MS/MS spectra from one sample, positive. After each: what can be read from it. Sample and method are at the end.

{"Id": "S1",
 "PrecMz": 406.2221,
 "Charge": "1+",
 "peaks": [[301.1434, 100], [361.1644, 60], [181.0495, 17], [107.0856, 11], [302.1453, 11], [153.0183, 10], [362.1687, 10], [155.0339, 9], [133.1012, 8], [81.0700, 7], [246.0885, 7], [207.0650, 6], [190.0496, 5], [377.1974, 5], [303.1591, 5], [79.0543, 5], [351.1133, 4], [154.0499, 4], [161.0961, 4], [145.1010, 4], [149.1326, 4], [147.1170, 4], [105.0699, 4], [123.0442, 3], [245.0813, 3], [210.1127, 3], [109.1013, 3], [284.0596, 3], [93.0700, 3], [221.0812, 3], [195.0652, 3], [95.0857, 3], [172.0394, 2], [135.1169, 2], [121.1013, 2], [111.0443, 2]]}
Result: Tentative composition C22H32NO6+. It comes off at 295 s.
Peak formulas, by exact mass: 361.1644 C20H25O6+ (loss of C2H7N); 303.1591 C18H23O4+; 301.1434 C18H21O4+; 207.0650 C11H11O4+; 190.0496 C10H8NO3+; 181.0495 C9H9O4+; 155.0339 C7H7O4+; 153.0183 C7H5O4+; 133.1012 C10H13+; 107.0856 C8H11+; 81.0700 C6H9+; 79.0543 C6H7+

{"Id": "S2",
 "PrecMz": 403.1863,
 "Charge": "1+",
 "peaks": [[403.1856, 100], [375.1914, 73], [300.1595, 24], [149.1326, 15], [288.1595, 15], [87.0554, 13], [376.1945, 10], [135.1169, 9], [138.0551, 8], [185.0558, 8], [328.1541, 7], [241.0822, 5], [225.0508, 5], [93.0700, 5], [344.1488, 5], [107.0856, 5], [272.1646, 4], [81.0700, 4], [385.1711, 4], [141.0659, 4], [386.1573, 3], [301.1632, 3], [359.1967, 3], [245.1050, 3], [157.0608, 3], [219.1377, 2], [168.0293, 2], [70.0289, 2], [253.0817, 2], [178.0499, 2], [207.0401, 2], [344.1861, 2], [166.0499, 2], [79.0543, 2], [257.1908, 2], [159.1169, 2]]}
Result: Likely formula C21H26N2O6 ([M+H]+, ion C21H27N2O6+). It comes off at 295 s.
Peak formulas, by exact mass: 403.1856 C21H27N2O6+ (precursor); 375.1914 C20H27N2O5+ (loss of CO); 359.1967 C20H27N2O4+ (loss of CO2); 344.1488 C19H22NO5+ (loss of C2H5NO); 328.1541 C19H22NO4+ (loss of C2H5NO2); 300.1595 C18H22NO3+; 288.1595 C17H22NO3+; 272.1646 C17H22NO2+; 241.0822 C10H13N2O5+; 225.0508 C9H9N2O5+; 185.0558 C7H9N2O4+; 149.1326 C11H17+; 141.0659 C6H9N2O2+; 138.0551 C7H8NO2+; 135.1169 C10H15+; 107.0856 C8H11+; 93.0700 C7H9+; 87.0554 C3H7N2O+; 81.0700 C6H9+

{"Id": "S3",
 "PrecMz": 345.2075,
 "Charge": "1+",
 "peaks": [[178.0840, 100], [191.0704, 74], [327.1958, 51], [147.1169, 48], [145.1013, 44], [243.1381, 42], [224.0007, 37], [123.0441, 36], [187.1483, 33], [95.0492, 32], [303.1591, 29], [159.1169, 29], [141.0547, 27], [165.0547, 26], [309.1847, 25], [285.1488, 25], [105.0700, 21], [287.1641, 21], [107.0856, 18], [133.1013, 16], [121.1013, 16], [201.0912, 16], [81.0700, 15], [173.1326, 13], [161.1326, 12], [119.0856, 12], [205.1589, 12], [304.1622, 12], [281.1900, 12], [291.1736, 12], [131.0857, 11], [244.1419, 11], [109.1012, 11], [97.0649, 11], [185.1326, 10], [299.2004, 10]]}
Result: Precursor loses H2O to 327.1958. Fragments with one fitting formula: 173.1326 C13H17+, 161.1326 C12H17+, 159.1169 C12H15+, 147.1169 C11H15+, 145.1013 C11H13+, 141.0547 C7H9O3+, 133.1013 C10H13+, 131.0857 C10H11+, 123.0441 C7H7O2+, 121.1013 C9H13+, 119.0856 C9H11+, 109.1012 C8H13+, 107.0856 C8H11+, 105.0700 C8H9+, 97.0649 C6H9O+, 95.0492 C6H7O+, 81.0700 C6H9+. It comes off at 296 s.

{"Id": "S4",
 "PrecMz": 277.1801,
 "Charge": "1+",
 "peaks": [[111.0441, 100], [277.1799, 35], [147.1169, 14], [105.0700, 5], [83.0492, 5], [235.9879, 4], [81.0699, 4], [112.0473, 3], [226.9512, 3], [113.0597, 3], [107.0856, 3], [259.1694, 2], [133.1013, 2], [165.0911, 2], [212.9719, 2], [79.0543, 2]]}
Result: Likely formula C17H24O3 ([M+H]+, ion C17H25O3+). It comes off at 297 s.
Peak formulas, by exact mass: 277.1799 C17H25O3+ (precursor); 147.1169 C11H15+; 111.0441 C6H7O2+; 105.0700 C8H9+; 83.0492 C5H7O+

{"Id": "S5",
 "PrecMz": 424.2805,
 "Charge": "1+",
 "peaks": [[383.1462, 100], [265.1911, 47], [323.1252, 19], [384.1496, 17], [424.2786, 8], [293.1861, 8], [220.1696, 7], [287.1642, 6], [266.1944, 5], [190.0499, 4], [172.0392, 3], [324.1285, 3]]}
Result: Tentative composition C22H38N3O5+. This scan alone may not settle the call. Much of the strong signal is not assigned to this ion. It comes off at 297 s.

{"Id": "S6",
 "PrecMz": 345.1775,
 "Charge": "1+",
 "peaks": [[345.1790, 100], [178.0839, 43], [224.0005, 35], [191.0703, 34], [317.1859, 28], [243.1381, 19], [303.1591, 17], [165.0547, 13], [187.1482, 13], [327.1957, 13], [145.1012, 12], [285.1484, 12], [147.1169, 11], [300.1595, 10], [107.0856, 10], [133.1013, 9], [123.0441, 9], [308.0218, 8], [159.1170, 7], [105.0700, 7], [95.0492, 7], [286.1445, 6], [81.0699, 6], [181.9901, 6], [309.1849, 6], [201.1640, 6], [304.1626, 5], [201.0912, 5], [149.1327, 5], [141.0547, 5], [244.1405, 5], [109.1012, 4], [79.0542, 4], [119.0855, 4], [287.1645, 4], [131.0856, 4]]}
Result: Tentative composition C17H26N2NaO4+. Another ion of the same compound would help confirm this. It comes off at 299 s.
Peak formulas, by exact mass: 345.1790 C17H26N2NaO4+ (precursor); 286.1445 C17H20NO3+ (loss of H6NNaO); 243.1381 C16H19O2+; 201.1640 C15H21+; 201.0912 C13H13O2+; 191.0703 C11H11O3+; 187.1482 C14H19+; 178.0839 C8H13NNaO2+; 165.0547 C9H9O3+; 159.1170 C12H15+; 149.1327 C11H17+; 147.1169 C11H15+; 145.1012 C11H13+; 141.0547 C7H9O3+; 133.1013 C10H13+; 131.0856 C10H11+; 123.0441 C7H7O2+; 119.0855 C9H11+; 109.1012 C8H13+; 107.0856 C8H11+; 105.0700 C8H9+; 95.0492 C6H7O+; 81.0699 C6H9+; 79.0542 C6H7+

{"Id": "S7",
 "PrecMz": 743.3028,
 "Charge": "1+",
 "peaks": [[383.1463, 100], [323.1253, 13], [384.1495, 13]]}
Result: Tentative composition C40H48NaO12+. It comes off at 299 s.
Peak formulas, by exact mass: 383.1463 C20H24NaO6+; 323.1253 C18H20NaO4+

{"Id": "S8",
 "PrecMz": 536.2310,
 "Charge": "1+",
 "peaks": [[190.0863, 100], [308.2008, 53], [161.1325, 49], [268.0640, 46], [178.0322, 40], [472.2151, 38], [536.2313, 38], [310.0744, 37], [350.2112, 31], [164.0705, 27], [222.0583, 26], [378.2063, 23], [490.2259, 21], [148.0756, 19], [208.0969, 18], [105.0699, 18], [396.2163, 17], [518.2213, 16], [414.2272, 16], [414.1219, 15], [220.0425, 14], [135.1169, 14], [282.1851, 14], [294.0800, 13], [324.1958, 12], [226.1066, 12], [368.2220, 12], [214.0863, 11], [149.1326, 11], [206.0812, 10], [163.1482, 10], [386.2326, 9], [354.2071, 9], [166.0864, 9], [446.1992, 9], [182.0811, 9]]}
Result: Tentative composition C27H38NO8S+. It comes off at 300 s.
Peak formulas, by exact mass: 536.2313 C27H38NO8S+ (precursor); 518.2213 C27H36NO7S+ (loss of H2O); 490.2259 C26H36NO6S+ (loss of CH2O2); 472.2151 C26H34NO5S+ (loss of CH2O2 + H2O); 446.1992 C24H32NO5S+ (loss of C3H6O3); 414.2272 C24H32NO5+; 414.1219 C18H24NO8S+; 396.2163 C24H30NO4+; 386.2326 C23H32NO4+; 378.2063 C24H28NO3+; 368.2220 C23H30NO3+; 354.2071 C22H28NO3+; 350.2112 C23H28NO2+; 324.1958 C21H26NO2+; 310.0744 C14H16NO5S+; 308.2008 C21H26NO+; 294.0800 C14H16NO4S+; 282.1851 C19H24NO+; 268.0640 C12H14NO4S+; 226.1066 C11H16NO4+; 222.0583 C11H12NO2S+; 220.0425 C11H10NO2S+; 214.0863 C13H12NO2+; 208.0969 C11H14NO3+; 206.0812 C11H12NO3+; 190.0863 C11H12NO2+; 182.0811 C9H12NO3+; 178.0322 C9H8NOS+; 166.0864 C9H12NO2+; 164.0705 C9H10NO2+; 163.1482 C12H19+; 161.1325 C12H17+; 149.1326 C11H17+; 148.0756 C9H10NO+; 135.1169 C10H15+; 105.0699 C8H9+

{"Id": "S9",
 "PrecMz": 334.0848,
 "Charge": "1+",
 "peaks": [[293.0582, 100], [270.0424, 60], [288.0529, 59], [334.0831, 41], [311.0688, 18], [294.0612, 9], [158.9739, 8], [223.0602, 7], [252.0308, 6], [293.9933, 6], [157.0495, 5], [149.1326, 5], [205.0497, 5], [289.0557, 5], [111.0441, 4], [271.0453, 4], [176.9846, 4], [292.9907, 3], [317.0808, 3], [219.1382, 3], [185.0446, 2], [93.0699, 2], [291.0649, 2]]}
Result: Unknown. It comes off at 300 s.

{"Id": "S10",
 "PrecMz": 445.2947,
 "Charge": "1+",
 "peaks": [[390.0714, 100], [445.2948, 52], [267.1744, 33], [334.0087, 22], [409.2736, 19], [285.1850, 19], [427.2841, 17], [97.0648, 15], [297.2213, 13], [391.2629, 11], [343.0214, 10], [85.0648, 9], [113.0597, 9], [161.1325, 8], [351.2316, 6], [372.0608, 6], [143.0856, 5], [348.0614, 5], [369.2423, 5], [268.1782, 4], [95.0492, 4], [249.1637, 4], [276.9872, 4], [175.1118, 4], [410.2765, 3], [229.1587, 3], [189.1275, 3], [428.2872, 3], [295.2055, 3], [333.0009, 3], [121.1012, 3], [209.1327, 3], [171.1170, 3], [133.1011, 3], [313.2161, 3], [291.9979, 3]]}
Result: Likely formula C27H40O5 ([M+H]+, ion C27H41O5+). It comes off at 300 s.

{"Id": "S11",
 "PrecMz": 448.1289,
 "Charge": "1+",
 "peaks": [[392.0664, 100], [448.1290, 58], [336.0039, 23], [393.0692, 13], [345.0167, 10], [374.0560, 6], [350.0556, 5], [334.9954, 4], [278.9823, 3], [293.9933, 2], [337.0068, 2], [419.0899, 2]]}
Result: Reads as metal adduct ion. It comes off at 301 s.

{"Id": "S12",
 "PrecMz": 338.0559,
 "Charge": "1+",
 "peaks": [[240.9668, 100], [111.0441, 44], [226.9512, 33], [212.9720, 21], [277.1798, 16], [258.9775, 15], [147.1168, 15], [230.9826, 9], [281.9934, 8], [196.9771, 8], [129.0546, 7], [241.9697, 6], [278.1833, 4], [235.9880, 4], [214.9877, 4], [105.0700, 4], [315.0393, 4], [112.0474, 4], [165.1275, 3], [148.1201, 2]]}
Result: Reads as inorganic or metal-containing ion. This scan alone may not settle the call. It comes off at 302 s.

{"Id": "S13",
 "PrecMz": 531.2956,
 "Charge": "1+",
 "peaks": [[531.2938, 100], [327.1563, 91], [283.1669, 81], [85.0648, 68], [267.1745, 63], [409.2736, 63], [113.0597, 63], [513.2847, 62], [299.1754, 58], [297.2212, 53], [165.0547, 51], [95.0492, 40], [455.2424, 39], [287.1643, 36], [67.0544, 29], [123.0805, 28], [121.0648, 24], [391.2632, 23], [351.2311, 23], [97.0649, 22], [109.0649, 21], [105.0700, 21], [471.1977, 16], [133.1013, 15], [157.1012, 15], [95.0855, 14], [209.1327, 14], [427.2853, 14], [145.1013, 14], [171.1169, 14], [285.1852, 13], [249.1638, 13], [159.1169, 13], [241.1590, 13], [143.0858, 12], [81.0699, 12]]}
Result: Composition C30H43O8+; not identified further. It comes off at 303 s.
Peak formulas, by exact mass: 531.2938 C30H43O8+ (precursor); 513.2847 C30H41O7+ (loss of H2O); 455.2424 C27H35O6+ (loss of C3H8O2); 427.2853 C27H39O4+; 409.2736 C27H37O3+; 391.2632 C27H35O2+; 351.2311 C24H31O2+; 297.2212 C21H29O+; 287.1643 C18H23O3+; 285.1852 C19H25O2+; 267.1745 C19H23O+; 249.1638 C19H21+; 241.1590 C17H21O+; 209.1327 C16H17+; 171.1169 C13H15+; 165.0547 C9H9O3+; 159.1169 C12H15+; 157.1012 C12H13+; 145.1013 C11H13+; 143.0858 C11H11+; 133.1013 C10H13+; 123.0805 C8H11O+; 121.0648 C8H9O+; 113.0597 C6H9O2+; 109.0649 C7H9O+; 105.0700 C8H9+; 97.0649 C6H9O+; 95.0855 C7H11+; 95.0492 C6H7O+; 85.0648 C5H9O+; 81.0699 C6H9+; 67.0544 C5H7+

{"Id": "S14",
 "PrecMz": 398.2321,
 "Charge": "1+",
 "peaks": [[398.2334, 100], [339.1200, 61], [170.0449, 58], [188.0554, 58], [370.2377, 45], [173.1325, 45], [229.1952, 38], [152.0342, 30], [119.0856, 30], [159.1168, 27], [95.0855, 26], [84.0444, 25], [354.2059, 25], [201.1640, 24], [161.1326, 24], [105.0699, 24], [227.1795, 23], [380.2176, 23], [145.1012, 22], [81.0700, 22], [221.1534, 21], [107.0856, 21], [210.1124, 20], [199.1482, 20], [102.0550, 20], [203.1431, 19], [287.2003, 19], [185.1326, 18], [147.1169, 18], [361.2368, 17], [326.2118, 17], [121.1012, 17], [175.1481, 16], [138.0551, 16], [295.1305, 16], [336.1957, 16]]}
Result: Likely formula C24H31NO4 ([M+H]+, ion C24H32NO4+). It comes off at 303 s.
Peak formulas, by exact mass: 398.2334 C24H32NO4+ (precursor); 370.2377 C23H32NO3+ (loss of CO); 354.2059 C22H28NO3+ (loss of C2H4O); 336.1957 C22H26NO2+ (loss of C2H6O2); 326.2118 C21H28NO2+ (loss of C3H4O2); 287.2003 C19H27O2+; 229.1952 C17H25+; 227.1795 C17H23+; 221.1534 C14H21O2+; 210.1124 C11H16NO3+; 203.1431 C14H19O+; 201.1640 C15H21+; 199.1482 C15H19+; 185.1326 C14H17+; 175.1481 C13H19+; 173.1325 C13H17+; 170.0449 C7H8NO4+; 161.1326 C12H17+; 159.1168 C12H15+; 152.0342 C7H6NO3+; 147.1169 C11H15+; 145.1012 C11H13+; 138.0551 C7H8NO2+; 121.1012 C9H13+; 119.0856 C9H11+; 107.0856 C8H11+; 105.0699 C8H9+; 102.0550 C4H8NO2+; 95.0855 C7H11+; 84.0444 C4H6NO+; 81.0700 C6H9+

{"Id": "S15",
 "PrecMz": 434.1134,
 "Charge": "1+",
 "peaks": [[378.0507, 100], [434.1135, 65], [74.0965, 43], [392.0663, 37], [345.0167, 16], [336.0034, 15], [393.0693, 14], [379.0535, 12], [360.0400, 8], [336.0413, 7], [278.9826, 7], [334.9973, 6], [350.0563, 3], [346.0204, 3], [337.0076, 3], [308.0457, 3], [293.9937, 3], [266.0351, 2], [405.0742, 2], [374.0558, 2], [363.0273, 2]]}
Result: Precursor loses C3H6 to 392.0663, C4H8 to 378.0507. Fragments with one fitting formula: 74.0965 C4H12N+. It comes off at 303 s.

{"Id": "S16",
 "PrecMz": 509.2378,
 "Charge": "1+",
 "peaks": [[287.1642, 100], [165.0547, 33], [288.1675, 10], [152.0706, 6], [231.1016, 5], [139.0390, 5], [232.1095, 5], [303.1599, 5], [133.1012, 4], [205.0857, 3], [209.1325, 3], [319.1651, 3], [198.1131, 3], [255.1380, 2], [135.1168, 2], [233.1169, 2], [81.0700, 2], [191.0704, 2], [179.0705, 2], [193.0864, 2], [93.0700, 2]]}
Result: Tentative composition C26H37O10+. It comes off at 304 s.
Peak formulas, by exact mass: 303.1599 C18H23O4+; 287.1642 C18H23O3+; 231.1016 C14H15O3+; 165.0547 C9H9O3+; 139.0390 C7H7O3+

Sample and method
Sample origin: Alternaria
Mass spectrometer: Q Exactive
Preparation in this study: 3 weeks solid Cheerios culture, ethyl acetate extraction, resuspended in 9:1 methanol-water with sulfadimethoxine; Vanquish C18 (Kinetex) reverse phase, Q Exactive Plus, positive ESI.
Material: fungal culture extract
Extract: ethyl acetate
Time: 3 weeks
Method: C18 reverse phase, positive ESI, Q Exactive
Dataset: Chemical and Genetic Fungal Diversity
MassIVE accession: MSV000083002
